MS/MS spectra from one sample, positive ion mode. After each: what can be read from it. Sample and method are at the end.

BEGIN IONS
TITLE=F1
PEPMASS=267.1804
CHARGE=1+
89.0598 29 C4H9O2+
95.0492 5 C6H7O+
99.0441 5 C5H7O2+
103.0754 100 C5H11O2+
109.0649 4 C7H9O+
117.0911 16 C6H13O2+
133.0860 11
147.1016 16 C7H15O3+
161.0961 6
189.0911 5
203.1065 6
207.1010 4
221.1165 4
231.1016 4
249.0759 4
249.1119 8
267.1777 7 C12H27O6+ precursor
END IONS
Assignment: Tentatively 2,5,8,11,14,17-Hexaoxaoctadecane, COCCOCCOCCOCCOCCOC or a related isomer (C12H26O6, [M+H]+). Likely class: Organooxygen compounds. It comes off at 3.8 min.
Chance of each structure for C12H26O6 [M+H]+: 2,5,8,11,14,17-Hexaoxaoctadecane, COCCOCCOCCOCCOCCOC: 0.31 | none of these: 0.69

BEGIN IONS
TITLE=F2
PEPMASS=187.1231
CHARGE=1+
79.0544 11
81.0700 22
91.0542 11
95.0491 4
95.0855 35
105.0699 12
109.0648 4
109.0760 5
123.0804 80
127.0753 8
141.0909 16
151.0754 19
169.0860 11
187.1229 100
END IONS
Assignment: Low-mass fragments fit 109.0760 C6H9N2+, 105.0699 C8H9+, 95.0855 C7H11+, 91.0542 C7H7+, 81.0700 C6H9+, 79.0544 C6H7+. It comes off at 3.8 min.

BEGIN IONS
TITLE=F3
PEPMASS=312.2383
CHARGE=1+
87.0442 100 C4H7O2+
89.0598 48 C4H9O2+
95.0494 5 C6H7O+
99.0442 8 C5H7O2+
103.0754 52 C5H11O2+
117.0910 12 C6H13O2+
131.0705 15 C6H11O3+
133.0860 30
135.0806 4 C9H11O+
137.0598 5 C8H9O2+
147.1017 23 C7H15O3+
161.1173 4 C8H17O3+
167.0709 4
175.0968 22
177.1133 6
209.1384 4 C9H21O5+
267.1806 51 C12H27O6+ (loss of C2H7N)
271.0265 6
277.1079 4
294.1343 4
294.1718 6
END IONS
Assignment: Likely formula C14H30O6 ([M+NH4]+, ion C14H34NO6+). It comes off at 3.9 min.

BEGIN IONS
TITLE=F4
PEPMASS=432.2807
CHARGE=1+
87.0442 6 C4H7O2+
89.0598 100 C4H9O2+ (*CCOCCO)
133.0860 70
177.1123 22 C8H17O4+ (*CCOCCOCCOCCO)
415.2542 20 C18H39O10+ (loss of NH3)
END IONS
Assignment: Likely Nonaethylene glycol, OCCOCCOCCOCCOCCOCCOCCOCCOCCO (C18H38O10, [M+NH4]+). Likely class: Organooxygen compounds. It comes off at 3.9 min.
Chance of each structure for C18H38O10 [M+NH4]+: Nonaethylene glycol, OCCOCCOCCOCCOCCOCCOCCOCCOCCO: 0.72 | none of these: 0.28

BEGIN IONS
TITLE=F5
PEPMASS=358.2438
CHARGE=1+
84.0445 7
87.0442 12 C4H7O2+
89.0598 77 C4H9O2+
93.0700 6 C7H9+
95.0492 8 C6H7O+
97.0650 7 C6H9O+
99.0440 9 C5H7O2+
101.0595 7 C5H9O2+
103.0754 100 C5H11O2+
111.0441 6 C6H7O2+
121.0648 5 C8H9O+
123.0804 6
125.0599 10 C7H9O2+
133.0860 53
137.0601 9 C8H9O2+
139.0754 6 C8H11O2+
147.1017 38 C7H15O3+
148.1121 10
151.0754 5 C9H11O2+
153.0910 5 C9H13O2+
163.0753 5 C10H11O2+
167.0705 6 C9H11O3+
177.1127 17 C8H17O4+
253.1376 5
305.1018 9
305.1391 5
323.1132 8
341.2176 35 C15H33O8+ (loss of NH3)
END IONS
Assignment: Tentatively COCCOCCOCCOCCOCCOCCOCCO or a related isomer (C15H32O8, [M+NH4]+). It comes off at 4.0 min.
Chance of each structure for C15H32O8 [M+NH4]+: COCCOCCOCCOCCOCCOCCOCCO: 0.42 | none of these: 0.58

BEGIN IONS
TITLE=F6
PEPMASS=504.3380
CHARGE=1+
87.0442 9 C4H7O2+
89.0598 100 C4H9O2+
131.0704 4 C6H11O3+
133.0860 82
177.1123 29 C8H17O4+
212.1187 7
221.1384 4 C10H21O5+
459.2804 24 C20H43O11+ (loss of C2H7N)
504.3387 12 C22H50NO11+ precursor
END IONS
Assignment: Tentatively CCOCCOCCOCCOCCOCCOCCOCCOCCOCCOCCO (C22H46O11, [M+NH4]+). Likely class: Organooxygen compounds. It comes off at 4.0 min.
Chance of each structure for C22H46O11 [M+NH4]+: CCOCCOCCOCCOCCOCCOCCOCCOCCOCCOCCO: 0.64 | OCCOCCOCCOCCOCCCCOCCOCCOCCOCCOCCO: 0.03 | none of these: 0.33

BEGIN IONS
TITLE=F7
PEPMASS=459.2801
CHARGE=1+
87.0442 8 C4H7O2+
89.0598 100 C4H9O2+ (*CCOCCO)
133.0860 57
177.1125 12 C8H17O4+ (*CCOCCOCCOCCO)
212.1185 15
END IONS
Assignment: Likely decaethylene glycol, OCCOCCOCCOCCOCCOCCOCCOCCOCCOCCO (C20H42O11, [M+H]+). Likely class: Organooxygen compounds. It comes off at 4.1 min.
Chance of each structure for C20H42O11 [M+H]+: decaethylene glycol, OCCOCCOCCOCCOCCOCCOCCOCCOCCOCCO: 0.74 | none of these: 0.26

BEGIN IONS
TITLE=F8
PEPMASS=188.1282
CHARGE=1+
79.0544 9 C6H7+
83.0857 14 C6H11+
93.0700 5 C7H9+ (loss of C2H9NO3)
97.1013 25 C7H13+ (loss of C2H5NO3)
107.0856 36 C8H11+ (loss of CH7NO3)
114.0914 14 C6H12NO+ (loss of C3H6O2)
124.1122 13 C8H14N+ (loss of CH2O2 + H2O)
125.0962 39 C8H13O+ (loss of CH5NO2)
135.0805 24 C9H11O+ (loss of 2 H2O + NH3)
142.1228 19 C8H16NO+ (loss of CH2O2)
152.1069 7 C9H14NO+ (loss of 2 H2O)
153.0911 29 C9H13O2+ (loss of H2O + NH3)
170.1177 100 C9H16NO2+ (loss of H2O)
171.1016 12 C9H15O3+ (loss of NH3)
188.1261 36 C9H18NO3+ precursor
END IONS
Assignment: Tentatively 9-amino-9-oxononanoic acid, NC(=O)CCCCCCCC(=O)O (C9H17NO3, [M+H]+). Likely class: Fatty Acyls. It comes off at 4.1 min.
Chance of each structure for C9H17NO3 [M+H]+: 9-amino-9-oxononanoic acid, NC(=O)CCCCCCCC(=O)O: 0.53 | 8-amino-7-oxononanoic acid, CC(N)C(=O)CCCCCC(=O)O: 0.07 | 8-amino-2-methyl-8-oxooctanoic acid, CC(CCCCCC(N)=O)C(=O)O: 0.05 | none of these: 0.35

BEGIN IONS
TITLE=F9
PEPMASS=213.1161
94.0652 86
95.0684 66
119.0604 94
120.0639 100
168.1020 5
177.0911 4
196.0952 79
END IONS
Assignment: Low-mass fragments fit 94.0652 C6H8N+. It comes off at 4.1 min.

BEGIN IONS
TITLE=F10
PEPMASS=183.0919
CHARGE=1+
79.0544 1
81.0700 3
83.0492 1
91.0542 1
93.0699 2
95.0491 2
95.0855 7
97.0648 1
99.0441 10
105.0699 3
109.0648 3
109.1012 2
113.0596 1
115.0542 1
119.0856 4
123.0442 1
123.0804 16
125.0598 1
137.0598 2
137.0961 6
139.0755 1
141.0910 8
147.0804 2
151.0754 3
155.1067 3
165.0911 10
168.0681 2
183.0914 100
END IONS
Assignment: Low-mass fragments fit 119.0856 C9H11+, 109.1012 C8H13+, 105.0699 C8H9+, 95.0855 C7H11+, 93.0699 C7H9+, 91.0542 C7H7+, 81.0700 C6H9+, 79.0544 C6H7+. It comes off at 4.2 min.

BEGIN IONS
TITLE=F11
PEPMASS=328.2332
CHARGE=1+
87.0442 5 C4H7O2+
89.0599 100 C4H9O2+
103.0755 78 C5H11O2+ (*COCCOCC)
117.0912 92 C6H13O2+ (*CCOCCOCC)
133.0861 60
147.1018 45 C7H15O3+ (*COCCOCCOCC)
161.1174 20 C8H17O3+ (*CCOCCOCCOCC)
177.1124 15 C8H17O4+
311.2068 59 C14H31O7+ (loss of NH3)
END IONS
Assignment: Likely CCOCCOCCOCCOCCOCCOCCO (C14H30O7, [M+NH4]+). Likely class: Organooxygen compounds. It comes off at 4.2 min.
Chance of each structure for C14H30O7 [M+NH4]+: CCOCCOCCOCCOCCOCCOCCO: 0.71 | none of these: 0.29

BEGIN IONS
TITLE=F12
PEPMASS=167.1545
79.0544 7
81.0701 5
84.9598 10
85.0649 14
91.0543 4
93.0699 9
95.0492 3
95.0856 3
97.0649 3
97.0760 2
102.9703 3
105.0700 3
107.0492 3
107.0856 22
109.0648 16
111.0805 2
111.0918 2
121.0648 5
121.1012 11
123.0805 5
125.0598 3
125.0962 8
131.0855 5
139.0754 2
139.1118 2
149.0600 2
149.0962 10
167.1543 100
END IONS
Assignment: Best ion formula, uncertain: C10H19N2+. This spectrum alone may not be enough to confirm it. It comes off at 4.2 min.

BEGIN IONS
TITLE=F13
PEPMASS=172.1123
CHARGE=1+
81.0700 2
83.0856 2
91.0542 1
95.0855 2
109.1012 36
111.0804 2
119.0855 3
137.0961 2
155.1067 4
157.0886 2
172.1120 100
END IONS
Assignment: Best ion formula, uncertain: C12H14N+. It comes off at 4.2 min.

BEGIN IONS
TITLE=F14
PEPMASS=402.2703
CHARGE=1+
87.0443 6 C4H7O2+
89.0599 79 C4H9O2+
103.0755 100 C5H11O2+ (*CCOCCOC)
133.0861 55
147.1017 36 C7H15O3+ (*CCOCCOCCOC)
177.1126 16 C8H17O4+
385.2438 22 C17H37O9+ (loss of NH3)
END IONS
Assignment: Likely COCCOCCOCCOCCOCCOCCOCCOCCO (C17H36O9, [M+NH4]+). Likely class: Organooxygen compounds. It comes off at 4.2 min.
Chance of each structure for C17H36O9 [M+NH4]+: COCCOCCOCCOCCOCCOCCOCCOCCO: 0.77 | none of these: 0.23

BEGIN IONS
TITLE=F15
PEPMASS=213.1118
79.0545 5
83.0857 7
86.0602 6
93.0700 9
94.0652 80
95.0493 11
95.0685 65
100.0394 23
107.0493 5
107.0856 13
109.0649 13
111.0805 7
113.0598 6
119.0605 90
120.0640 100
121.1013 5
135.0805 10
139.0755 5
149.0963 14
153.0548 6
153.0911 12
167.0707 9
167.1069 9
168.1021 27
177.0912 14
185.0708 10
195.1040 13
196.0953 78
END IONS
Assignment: The ion is C11H17O4+. A better scan would help confirm this. It comes off at 4.2 min.

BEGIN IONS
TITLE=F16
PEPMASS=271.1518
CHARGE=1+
165.0886 74 C8H14NaO2+
195.0991 16 C9H16NaO3+ (loss of C3H8O2)
271.1519 100 C12H24NaO5+ precursor
END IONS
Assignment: Likely formula C12H24O5 ([M+Na]+, ion C12H24NaO5+). This ion alone may not settle the call. It comes off at 4.4 min.

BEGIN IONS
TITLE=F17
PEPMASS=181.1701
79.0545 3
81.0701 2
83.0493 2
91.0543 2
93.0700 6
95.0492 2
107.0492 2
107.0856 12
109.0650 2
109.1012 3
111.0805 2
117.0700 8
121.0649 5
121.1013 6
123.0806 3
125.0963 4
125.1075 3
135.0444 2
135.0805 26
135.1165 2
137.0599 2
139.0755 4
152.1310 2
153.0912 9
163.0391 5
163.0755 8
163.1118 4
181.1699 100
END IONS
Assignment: Best ion formula, uncertain: C11H21N2+. A better scan would help confirm this. It comes off at 4.4 min.

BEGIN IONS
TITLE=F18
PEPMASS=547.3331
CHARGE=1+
87.0443 11 C4H7O2+
89.0599 100 C4H9O2+ (*CCOCCO)
133.0861 57
177.1124 12 C8H17O4+ (*CCOCCOCCOCCO)
END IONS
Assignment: Likely dodecaethylene glycol, OCCOCCOCCOCCOCCOCCOCCOCCOCCOCCOCCOCCO (C24H50O13, [M+H]+). Likely class: Organooxygen compounds. It comes off at 4.4 min.
Chance of each structure for C24H50O13 [M+H]+: dodecaethylene glycol, OCCOCCOCCOCCOCCOCCOCCOCCOCCOCCOCCOCCO: 0.84 | none of these: 0.16

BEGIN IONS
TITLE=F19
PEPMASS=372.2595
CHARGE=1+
89.0598 100 C4H9O2+
103.0754 11 C5H11O2+ (*COCCOCC)
117.0911 96 C6H13O2+ (*CCOCCOCC)
133.0860 63
147.1016 5 C7H15O3+ (*COCCOCCOCC)
161.1174 27 C8H17O3+ (*CCOCCOCCOCC)
177.1124 18 C8H17O4+
355.2330 33 C16H35O8+ (loss of NH3)
END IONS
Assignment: Likely CCOCCOCCOCCOCCOCCOCCOCCO (C16H34O8, [M+NH4]+). Likely class: Organooxygen compounds. It comes off at 4.5 min.
Chance of each structure for C16H34O8 [M+NH4]+: CCOCCOCCOCCOCCOCCOCCOCCO: 0.71 | none of these: 0.29

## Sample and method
Source given for the study: environmental samples
Acquired on: Q Exactive
Material: aerosol filter extract
Data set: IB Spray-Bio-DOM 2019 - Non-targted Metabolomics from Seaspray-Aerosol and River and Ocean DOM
